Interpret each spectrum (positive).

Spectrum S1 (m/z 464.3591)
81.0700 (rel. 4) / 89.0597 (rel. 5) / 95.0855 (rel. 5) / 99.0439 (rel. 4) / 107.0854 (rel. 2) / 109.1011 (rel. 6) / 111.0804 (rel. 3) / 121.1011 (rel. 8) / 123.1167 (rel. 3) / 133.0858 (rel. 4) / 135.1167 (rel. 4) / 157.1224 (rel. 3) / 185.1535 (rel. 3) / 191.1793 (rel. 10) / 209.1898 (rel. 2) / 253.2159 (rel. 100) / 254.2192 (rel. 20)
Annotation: Fragments with one fitting formula: 109.1011 C8H13+, 95.0855 C7H11+. Candidate ion formulas, none certain: C24H50NO7+, score 0.42. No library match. Observed at 6.6 min.

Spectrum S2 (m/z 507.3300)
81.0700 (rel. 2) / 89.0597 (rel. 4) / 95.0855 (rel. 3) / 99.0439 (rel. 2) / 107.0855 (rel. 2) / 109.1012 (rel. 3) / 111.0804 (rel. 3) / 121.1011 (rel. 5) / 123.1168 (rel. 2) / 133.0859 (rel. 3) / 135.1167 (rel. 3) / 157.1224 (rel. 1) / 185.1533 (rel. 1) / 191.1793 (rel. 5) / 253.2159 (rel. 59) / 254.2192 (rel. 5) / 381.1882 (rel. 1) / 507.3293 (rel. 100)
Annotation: C27H48NaO7+; most likely C27H48O7 as [M+Na]+. No structure assigned. Likely class: Benzene and substituted derivatives. Another ion of the same compound would help confirm this. Observed at 6.6 min.

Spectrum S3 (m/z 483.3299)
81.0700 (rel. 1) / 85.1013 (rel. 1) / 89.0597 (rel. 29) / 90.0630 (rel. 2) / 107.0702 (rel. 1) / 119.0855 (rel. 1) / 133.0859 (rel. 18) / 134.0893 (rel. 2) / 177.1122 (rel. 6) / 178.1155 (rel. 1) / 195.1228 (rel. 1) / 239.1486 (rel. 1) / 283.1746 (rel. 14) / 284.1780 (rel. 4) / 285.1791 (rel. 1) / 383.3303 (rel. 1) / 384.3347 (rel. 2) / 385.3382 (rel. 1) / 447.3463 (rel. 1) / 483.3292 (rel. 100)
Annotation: Fragments with one fitting formula: 133.0859 C6H13O3+, 89.0597 C4H9O2+. Commonly read as 133.0859 (polyethylene glycol unit), 89.0597 (polyethylene glycol unit), though other structures fit. No formula scored well. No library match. Observed at 6.8 min.

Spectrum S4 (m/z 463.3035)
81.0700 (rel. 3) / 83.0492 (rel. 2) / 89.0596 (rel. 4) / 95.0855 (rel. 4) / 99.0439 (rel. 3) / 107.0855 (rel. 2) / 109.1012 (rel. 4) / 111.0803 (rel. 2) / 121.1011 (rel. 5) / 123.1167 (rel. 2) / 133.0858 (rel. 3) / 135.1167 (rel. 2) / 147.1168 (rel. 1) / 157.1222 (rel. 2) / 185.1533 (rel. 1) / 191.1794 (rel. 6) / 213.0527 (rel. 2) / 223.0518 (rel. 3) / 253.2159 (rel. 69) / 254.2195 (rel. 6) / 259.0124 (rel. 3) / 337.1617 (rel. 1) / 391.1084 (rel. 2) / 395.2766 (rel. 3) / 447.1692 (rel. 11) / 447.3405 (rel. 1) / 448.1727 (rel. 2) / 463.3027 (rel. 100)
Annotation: C25H44NaO6+; most likely C25H44O6 as [M+Na]+. No structure assigned. Another ion of the same compound would help confirm this. Observed at 6.6 min.

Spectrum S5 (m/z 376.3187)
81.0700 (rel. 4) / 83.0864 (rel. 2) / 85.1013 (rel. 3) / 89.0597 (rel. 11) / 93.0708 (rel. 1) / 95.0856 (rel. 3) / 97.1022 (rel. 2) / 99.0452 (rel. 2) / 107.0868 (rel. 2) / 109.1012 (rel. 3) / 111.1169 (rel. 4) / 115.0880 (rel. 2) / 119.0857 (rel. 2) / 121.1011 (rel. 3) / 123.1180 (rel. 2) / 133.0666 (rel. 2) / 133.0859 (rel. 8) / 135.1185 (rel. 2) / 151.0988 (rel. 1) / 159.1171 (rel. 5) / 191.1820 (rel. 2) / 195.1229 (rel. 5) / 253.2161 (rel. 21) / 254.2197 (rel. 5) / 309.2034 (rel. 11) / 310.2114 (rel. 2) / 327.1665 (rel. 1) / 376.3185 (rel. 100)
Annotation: Fragments with one fitting formula: 159.1171 C12H15+, 133.0859 C6H13O3+, 111.1169 C8H15+, 109.1012 C8H13+, 95.0856 C7H11+, 89.0597 C4H9O2+, 85.1013 C6H13+, 81.0700 C6H9+. Commonly read as 133.0859 (polyethylene glycol unit), 89.0597 (polyethylene glycol unit), though other structures fit. No formula scored well. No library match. Observed at 6.7 min.

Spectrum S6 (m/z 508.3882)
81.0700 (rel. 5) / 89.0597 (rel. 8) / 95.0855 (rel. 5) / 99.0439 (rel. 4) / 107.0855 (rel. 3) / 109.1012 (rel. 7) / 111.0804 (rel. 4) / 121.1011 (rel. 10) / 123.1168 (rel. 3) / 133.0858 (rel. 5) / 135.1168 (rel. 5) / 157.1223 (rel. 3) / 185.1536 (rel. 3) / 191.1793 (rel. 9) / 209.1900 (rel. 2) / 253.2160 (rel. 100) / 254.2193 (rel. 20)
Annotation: Fragments with one fitting formula: 109.1012 C8H13+, 95.0855 C7H11+, 89.0597 C4H9O2+. No formula scored well. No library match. Observed at 6.5 min.

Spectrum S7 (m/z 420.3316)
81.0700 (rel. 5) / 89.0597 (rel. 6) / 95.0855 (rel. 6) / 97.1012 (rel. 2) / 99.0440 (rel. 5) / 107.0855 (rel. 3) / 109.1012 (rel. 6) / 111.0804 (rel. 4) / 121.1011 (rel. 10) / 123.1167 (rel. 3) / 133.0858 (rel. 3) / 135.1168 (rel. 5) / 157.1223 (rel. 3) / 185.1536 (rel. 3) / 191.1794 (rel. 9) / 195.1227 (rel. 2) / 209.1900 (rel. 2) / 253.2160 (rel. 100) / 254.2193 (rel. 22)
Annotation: Best ion formula, uncertain: C22H46NO6+. Another ion of the same compound would help confirm this. Much of the strong signal is not assigned to this ion. Observed at 6.6 min.

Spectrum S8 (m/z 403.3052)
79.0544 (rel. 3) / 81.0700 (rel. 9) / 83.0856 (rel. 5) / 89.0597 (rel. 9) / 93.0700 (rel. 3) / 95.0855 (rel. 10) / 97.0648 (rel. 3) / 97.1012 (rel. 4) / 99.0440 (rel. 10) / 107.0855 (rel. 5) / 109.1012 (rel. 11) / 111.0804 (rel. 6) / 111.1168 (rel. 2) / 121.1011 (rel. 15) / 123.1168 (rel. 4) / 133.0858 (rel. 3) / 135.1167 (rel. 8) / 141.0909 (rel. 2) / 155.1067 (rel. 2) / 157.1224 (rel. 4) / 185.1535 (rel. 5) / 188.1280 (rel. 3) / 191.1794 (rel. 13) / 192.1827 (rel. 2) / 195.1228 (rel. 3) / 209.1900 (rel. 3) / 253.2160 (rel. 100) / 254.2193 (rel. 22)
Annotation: Main product ions: 253.2160 C16H29O2+, 191.1794 C14H23+, 109.1012 C8H13+, 99.0440 C5H7O2+, 95.0855 C7H11+, 81.0700 C6H9+. C22H43O6+; most likely C22H42O6 as [M+H]+. No structure assigned. Observed at 6.6 min.

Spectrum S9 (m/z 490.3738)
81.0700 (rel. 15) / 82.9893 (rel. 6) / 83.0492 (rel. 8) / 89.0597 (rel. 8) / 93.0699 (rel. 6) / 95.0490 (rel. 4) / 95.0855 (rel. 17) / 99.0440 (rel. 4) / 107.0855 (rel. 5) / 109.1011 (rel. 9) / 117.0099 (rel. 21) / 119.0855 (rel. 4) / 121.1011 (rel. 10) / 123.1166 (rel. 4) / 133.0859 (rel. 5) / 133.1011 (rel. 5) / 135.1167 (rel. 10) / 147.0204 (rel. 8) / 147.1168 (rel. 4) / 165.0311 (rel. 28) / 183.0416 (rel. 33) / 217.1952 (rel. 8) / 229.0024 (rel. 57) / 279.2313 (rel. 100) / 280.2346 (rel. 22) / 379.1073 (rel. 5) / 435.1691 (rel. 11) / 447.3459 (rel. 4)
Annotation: Best ion formula, uncertain: C26H52NO7+. The call may need more than this one scan. Much of the strong signal is not assigned to this ion. Observed at 6.8 min.

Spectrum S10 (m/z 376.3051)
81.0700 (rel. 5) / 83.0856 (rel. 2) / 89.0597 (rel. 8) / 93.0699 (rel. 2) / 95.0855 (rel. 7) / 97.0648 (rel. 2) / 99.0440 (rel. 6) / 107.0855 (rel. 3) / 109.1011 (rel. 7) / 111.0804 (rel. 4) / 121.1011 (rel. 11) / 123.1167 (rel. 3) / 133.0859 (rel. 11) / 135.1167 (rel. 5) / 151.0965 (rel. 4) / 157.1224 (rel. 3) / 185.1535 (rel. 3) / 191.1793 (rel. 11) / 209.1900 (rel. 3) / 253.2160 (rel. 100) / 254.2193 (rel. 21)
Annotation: Best ion formula, uncertain: C20H42NO5+. Another ion of the same compound would help confirm this. Much of the strong signal is not assigned to this ion. Observed at 6.6 min.

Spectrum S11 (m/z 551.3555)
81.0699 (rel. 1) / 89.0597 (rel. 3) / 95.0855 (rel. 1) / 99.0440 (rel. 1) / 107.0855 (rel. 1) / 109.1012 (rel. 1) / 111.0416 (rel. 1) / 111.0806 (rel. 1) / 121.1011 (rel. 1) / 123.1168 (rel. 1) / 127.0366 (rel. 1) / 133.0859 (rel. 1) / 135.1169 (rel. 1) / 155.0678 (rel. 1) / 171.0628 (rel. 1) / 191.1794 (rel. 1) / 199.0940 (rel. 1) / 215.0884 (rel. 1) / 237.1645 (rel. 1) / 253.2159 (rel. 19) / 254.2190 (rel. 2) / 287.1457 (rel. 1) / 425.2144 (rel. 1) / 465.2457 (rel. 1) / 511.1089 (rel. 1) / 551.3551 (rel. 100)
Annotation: Tentatively CCCCCCCCCc1ccc(OCCOCCOCCOCCOCCOCCOCCO)cc1 or a related isomer (C29H52O8, [M+Na]+). Another ion of the same compound would help confirm this. Observed at 6.6 min.

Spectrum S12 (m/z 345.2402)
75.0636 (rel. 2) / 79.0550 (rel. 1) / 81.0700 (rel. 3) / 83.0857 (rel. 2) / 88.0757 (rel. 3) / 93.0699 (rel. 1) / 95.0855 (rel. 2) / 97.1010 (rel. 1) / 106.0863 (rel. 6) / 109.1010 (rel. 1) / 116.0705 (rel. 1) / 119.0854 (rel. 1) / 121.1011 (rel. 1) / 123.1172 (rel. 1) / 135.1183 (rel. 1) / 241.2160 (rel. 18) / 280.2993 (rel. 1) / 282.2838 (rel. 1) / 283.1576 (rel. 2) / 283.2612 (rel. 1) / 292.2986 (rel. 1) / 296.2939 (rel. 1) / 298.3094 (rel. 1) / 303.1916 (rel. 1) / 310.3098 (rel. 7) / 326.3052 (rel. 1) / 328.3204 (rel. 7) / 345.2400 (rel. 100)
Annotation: Ion formula C20H34NaO3+; adduct and structure open. Another ion of the same compound would help confirm this. Observed at 6.6 min.

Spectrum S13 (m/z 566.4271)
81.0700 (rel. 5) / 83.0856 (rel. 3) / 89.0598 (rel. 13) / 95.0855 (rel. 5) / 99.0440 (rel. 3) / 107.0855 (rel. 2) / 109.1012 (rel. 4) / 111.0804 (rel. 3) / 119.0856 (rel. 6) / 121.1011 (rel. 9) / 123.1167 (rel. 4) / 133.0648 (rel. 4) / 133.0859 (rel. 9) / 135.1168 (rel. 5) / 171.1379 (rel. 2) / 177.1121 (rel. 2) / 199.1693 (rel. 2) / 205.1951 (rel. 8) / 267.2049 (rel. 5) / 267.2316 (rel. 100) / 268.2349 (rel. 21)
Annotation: Fragments with one fitting formula: 133.0859 C6H13O3+, 119.0856 C9H11+, 89.0598 C4H9O2+, 81.0700 C6H9+. Candidate ion formulas, none certain: C29H60NO9+, score 0.59. The first would be C29H56O9 as [M+NH4]+. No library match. Observed at 6.9 min.

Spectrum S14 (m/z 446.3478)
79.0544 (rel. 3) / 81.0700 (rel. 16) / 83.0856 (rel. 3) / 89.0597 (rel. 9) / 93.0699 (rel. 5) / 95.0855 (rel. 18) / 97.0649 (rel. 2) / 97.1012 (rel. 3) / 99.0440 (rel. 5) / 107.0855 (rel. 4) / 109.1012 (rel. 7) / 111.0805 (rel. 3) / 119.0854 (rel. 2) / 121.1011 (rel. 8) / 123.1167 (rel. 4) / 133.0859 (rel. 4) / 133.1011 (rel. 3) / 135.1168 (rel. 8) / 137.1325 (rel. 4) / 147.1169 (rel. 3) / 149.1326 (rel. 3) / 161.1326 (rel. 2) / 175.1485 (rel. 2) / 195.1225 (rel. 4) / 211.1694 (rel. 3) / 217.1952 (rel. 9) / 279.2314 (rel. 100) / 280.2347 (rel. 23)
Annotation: Best ion formula, uncertain: C24H48NO6+. Another ion of the same compound would help confirm this. Much of the strong signal is not assigned to this ion. Observed at 6.8 min.

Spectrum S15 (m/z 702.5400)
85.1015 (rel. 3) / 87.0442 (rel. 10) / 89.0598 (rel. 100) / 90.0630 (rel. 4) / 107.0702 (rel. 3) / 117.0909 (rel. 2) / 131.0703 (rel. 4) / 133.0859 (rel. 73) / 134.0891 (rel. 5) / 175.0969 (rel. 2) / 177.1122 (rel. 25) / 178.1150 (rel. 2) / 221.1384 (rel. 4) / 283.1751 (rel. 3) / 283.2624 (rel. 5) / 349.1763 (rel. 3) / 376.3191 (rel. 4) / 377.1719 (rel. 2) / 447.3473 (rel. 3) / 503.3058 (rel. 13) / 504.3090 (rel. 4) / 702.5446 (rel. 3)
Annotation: Fragments: 133.0859 C6H13O3+, 89.0598 C4H9O2+. C35H76NO12+; most likely C35H72O12 as [M+NH4]+. No structure assigned. Likely class: Organooxygen compounds. Observed at 6.8 min.
Chance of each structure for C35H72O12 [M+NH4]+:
  CCCCCCCCCCCCCOCCOCCOCCOCCOCCOCCOCCOCCOCCOCCOCCO (0.46)
  CC(C)CCCCCCCCCCOCCOCCOCCOCCOCCOCCOCCOCCOCCOCCOCCO (0.04)
  other (0.50)

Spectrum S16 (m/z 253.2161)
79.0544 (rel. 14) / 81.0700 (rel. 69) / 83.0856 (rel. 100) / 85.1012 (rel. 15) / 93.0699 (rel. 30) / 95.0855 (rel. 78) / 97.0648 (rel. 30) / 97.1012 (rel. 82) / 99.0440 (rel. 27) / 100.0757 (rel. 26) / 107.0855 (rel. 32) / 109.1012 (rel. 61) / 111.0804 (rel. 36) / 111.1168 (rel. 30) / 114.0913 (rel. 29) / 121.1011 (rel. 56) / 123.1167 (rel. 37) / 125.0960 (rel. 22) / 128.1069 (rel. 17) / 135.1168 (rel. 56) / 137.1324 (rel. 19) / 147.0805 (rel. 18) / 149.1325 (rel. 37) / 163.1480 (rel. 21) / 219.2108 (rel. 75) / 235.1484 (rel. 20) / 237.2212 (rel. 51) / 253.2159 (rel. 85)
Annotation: Best ion formula, uncertain: C16H29O2+. Observed at 6.6 min.

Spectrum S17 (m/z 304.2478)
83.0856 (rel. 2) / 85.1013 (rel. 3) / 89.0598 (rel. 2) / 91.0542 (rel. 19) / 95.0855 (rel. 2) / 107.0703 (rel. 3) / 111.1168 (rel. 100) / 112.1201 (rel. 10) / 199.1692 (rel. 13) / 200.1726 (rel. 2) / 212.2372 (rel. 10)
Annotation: Assigned ions: 199.1692 C12H23O2+, 111.1168 C8H15+, 91.0542 C7H7+. [M+NH4]+ of C16H30O4, probably 2,2,4-Trimethyl-1,3-pentadienol diisobutyrate, CC(C)C(=O)OCC(C)(C)C(OC(=O)C(C)C)C(C)C. Likely class: Carboxylic acids and derivatives. Observed at 6.8 min.
Chance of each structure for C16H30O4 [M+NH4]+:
  2,2,4-Trimethyl-1,3-pentadienol diisobutyrate, CC(C)C(=O)OCC(C)(C)C(OC(=O)C(C)C)C(C)C (0.82)
  (3-butanoyloxy-2,2,4-trimethylpentyl) butanoate, CCCC(=O)OCC(C)(C)C(OC(=O)CCC)C(C)C (0.04)
  other (0.14)

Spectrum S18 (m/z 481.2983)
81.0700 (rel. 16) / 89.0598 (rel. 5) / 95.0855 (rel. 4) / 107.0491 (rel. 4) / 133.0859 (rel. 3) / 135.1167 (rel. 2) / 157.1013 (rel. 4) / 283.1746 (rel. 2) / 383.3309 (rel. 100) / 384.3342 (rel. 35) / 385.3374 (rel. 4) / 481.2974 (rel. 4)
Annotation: Fragment formulas: 383.3309 C27H43O+, 95.0855 C7H11+, 81.0700 C6H9+. Tentatively CC(C)CCCC(C)C1CCC2C3C(=O)C=C4CC(OS(=O)(=O)O)CCC4(C)C3CCC12C or a related isomer (C27H44O5S, [M+H]+). Likely class: Steroids and steroid derivatives. Observed at 6.8 min.
Chance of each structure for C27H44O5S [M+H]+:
  CC(C)CCCC(C)C1CCC2C3C(=O)C=C4CC(OS(=O)(=O)O)CCC4(C)C3CCC12C (0.37)
  CC(C)CCCC(C)C1CCC2C3CC(=O)C4=CC(OS(=O)(=O)O)CCC4(C)C3CCC12C (in silico) (0.03)
  other (0.60)

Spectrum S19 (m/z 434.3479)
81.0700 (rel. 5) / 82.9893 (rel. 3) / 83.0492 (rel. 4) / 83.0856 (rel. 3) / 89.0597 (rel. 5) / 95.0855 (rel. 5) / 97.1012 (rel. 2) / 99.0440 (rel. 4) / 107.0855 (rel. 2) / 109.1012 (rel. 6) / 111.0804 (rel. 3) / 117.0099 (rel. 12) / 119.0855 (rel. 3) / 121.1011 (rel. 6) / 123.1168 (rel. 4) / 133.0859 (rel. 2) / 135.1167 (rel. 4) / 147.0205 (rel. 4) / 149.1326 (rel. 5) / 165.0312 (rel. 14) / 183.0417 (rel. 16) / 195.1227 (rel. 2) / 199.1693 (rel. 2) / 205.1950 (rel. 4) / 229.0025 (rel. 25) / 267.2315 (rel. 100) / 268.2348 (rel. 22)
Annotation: Fragments with one fitting formula: 149.1326 C11H17+, 109.1012 C8H13+, 95.0855 C7H11+, 89.0597 C4H9O2+. No formula scored well. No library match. Observed at 6.9 min.

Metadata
The study covers: Homo sapiens, Propionibacterium acnes
Acquired on: Q Exactive
Preparation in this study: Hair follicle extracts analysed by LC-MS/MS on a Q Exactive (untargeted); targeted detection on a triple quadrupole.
Project: hair follicles propimycin detection
